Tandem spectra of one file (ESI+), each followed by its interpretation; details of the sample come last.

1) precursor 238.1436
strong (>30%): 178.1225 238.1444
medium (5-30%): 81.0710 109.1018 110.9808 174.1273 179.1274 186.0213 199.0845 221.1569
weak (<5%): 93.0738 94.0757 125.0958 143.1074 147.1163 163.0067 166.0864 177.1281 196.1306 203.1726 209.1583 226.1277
Fragment formulas: 178.1225 C11H16NO+, 174.1273 C12H16N+, 166.0864 C9H12NO2+, 147.1163 C11H15+, 125.0958 C8H13O+, 109.1018 C8H13+. Ion formula probably C13H20NO3+. Estimated probability 0.68. It comes off at 285 s.

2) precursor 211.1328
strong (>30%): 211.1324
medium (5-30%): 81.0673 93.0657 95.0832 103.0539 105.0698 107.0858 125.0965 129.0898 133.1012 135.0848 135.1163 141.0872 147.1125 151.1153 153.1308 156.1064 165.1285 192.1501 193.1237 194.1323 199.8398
Peaks explained: 135.1163 C10H15+, 133.1012 C10H13+, 125.0965 C8H13O+, 107.0858 C8H11+. The ion is C12H19O3+. It comes off at 285 s.

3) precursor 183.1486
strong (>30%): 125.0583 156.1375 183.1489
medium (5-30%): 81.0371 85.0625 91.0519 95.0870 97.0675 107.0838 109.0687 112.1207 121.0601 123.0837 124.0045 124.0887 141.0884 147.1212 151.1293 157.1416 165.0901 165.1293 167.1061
The ion is C10H19N2O+. A better scan would help confirm this. Much of the strong signal is not assigned to this ion. It comes off at 274 s.

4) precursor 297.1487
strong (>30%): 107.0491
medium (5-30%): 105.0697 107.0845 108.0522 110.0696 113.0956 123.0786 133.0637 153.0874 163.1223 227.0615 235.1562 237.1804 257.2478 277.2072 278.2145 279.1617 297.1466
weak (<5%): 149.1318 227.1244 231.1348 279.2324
Ion C19H21O3+, likely [M+H]+ of C19H20O3; structure open. Estimated probability 0.76. It comes off at 280 s.
Structure candidates for C19H20O3 [M+H]+, most likely first: Platyphyllenone, O=C(C=CCCc1ccc(O)cc1)CCc1ccc(O)cc1 (0.18); something else (0.82)

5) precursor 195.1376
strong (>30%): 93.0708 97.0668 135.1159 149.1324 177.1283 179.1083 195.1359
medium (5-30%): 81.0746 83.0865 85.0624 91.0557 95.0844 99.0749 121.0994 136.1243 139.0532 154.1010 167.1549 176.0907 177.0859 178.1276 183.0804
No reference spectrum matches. No confident formula. Neutral losses: CH2O2 to 149.1324, C2H4O2 to 135.1159. Small ions: 149.1324 C11H17+, 93.0708 C7H9+, 83.0865 C6H11+. It comes off at 284 s.

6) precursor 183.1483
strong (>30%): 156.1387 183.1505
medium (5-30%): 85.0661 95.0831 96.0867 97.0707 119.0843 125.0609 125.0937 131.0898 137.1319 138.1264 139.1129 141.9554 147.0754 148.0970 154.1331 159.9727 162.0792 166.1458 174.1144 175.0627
The ion is C10H19N2O+. A better scan would help confirm this. It comes off at 276 s.

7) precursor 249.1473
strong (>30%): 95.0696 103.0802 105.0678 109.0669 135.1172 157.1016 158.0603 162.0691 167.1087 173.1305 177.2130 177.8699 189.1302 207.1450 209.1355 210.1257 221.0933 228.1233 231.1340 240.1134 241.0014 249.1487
Ion formula probably C15H21O3+. A better scan would help confirm this. Much of the strong signal is not assigned to this ion. It comes off at 275 s.

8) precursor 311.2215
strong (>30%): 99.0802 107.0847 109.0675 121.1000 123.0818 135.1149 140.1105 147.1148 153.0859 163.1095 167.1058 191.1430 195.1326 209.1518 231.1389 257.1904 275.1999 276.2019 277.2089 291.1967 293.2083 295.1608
The ion is C18H31O4+. Much of the strong signal is not assigned to this ion. It comes off at 276 s.

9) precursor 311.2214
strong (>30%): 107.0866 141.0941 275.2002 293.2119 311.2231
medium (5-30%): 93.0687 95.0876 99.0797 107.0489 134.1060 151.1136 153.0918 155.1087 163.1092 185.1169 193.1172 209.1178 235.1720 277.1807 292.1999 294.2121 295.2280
Ion C18H31O4+, likely [M+H]+ of C18H30O4; structure open. It comes off at 283 s.

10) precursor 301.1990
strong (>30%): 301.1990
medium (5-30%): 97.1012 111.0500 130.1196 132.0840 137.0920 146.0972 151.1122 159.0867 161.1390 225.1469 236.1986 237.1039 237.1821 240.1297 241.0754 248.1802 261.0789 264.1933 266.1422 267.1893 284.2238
Ion formula probably C16H29O5+. A better scan would help confirm this. It comes off at 277 s.

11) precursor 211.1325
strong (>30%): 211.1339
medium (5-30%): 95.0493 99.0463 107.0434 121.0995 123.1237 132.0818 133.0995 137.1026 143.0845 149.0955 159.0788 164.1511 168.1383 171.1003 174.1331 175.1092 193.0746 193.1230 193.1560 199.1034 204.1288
Ion formula probably C12H19O3+. It comes off at 282 s.

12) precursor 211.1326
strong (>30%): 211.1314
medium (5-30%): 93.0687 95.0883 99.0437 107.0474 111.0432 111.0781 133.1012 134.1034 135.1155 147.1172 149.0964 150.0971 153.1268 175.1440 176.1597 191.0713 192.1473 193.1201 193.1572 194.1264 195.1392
The ion is C12H19O3+. It comes off at 286 s.

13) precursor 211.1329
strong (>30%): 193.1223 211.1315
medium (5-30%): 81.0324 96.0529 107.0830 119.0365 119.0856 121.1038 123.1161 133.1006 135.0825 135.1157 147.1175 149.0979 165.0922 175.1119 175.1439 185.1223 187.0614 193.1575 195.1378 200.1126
Assigned ions: 193.1223 C12H17O2+, 119.0856 C9H11+. The ion is C12H19O3+. It comes off at 283 s.

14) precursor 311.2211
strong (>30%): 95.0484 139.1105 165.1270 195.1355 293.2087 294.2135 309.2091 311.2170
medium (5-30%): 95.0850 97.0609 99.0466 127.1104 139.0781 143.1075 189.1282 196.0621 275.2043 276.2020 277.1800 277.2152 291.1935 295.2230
Ion formula probably C18H31O4+. It comes off at 280 s.

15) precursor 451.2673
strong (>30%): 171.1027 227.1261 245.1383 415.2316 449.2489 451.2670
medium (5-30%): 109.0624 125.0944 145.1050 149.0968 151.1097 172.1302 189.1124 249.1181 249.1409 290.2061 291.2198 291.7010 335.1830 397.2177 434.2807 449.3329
Ion formula probably C23H40NaO7+. This spectrum alone may not be enough to confirm it. It comes off at 277 s.

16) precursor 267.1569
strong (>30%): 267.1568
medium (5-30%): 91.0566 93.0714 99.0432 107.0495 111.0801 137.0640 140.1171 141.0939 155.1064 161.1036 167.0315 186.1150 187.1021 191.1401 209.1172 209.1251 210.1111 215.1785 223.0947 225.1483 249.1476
Ion formula probably C13H24NaO4+. A better scan would help confirm this. It comes off at 285 s.

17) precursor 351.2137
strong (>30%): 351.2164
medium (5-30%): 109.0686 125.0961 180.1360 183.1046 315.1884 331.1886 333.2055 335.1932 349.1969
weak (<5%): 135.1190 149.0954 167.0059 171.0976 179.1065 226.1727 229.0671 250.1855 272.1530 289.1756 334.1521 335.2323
Ion formula probably C18H32NaO5+. This ion alone may not settle the call. It comes off at 283 s.

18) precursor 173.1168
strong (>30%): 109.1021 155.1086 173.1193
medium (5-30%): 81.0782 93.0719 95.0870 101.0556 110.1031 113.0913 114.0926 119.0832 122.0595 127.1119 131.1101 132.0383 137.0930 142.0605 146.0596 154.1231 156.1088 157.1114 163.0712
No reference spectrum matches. No confident formula. Neutral losses: CH2O2 to 127.1119. Small ions: 109.1021 C8H13+. It comes off at 271 s.

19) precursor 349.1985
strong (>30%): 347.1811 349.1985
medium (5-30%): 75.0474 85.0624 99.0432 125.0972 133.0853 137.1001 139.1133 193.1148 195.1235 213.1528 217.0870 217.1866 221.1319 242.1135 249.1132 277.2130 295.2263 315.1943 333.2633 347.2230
Ion formula probably C18H30NaO5+. This ion alone may not settle the call. It comes off at 272 s.

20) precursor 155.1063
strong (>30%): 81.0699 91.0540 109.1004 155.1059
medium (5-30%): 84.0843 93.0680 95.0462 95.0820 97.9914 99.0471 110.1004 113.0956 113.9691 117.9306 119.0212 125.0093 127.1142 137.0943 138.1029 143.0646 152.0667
The ion is C9H15O2+. It comes off at 271 s.

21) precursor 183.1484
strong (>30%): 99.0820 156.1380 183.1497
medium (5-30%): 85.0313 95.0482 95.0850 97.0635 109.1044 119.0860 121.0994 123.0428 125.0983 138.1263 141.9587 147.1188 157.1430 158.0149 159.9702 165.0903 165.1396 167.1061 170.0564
The ion is C10H19N2O+. A better scan would help confirm this. It comes off at 277 s.

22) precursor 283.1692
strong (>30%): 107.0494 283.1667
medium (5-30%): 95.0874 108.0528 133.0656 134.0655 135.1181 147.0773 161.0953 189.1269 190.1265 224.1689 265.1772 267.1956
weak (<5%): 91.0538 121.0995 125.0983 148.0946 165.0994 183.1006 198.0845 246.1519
Peaks explained: 189.1269 C13H17O+, 161.0953 C11H13O+, 133.0656 C9H9O+, 107.0494 C7H7O+, 91.0538 C7H7+. Ion C19H23O2+, likely [M+H]+ of C19H22O2; structure open. Estimated probability 0.74. It comes off at 281 s.

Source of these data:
Listed for the study as a whole: Homo sapiens, environmental samples
Instrument: maXis
Preparation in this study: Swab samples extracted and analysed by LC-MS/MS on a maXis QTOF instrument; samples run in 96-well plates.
Material: house floor surface
Study: Amazon skin and environmental samples
Tags: Amazon, skin, environment
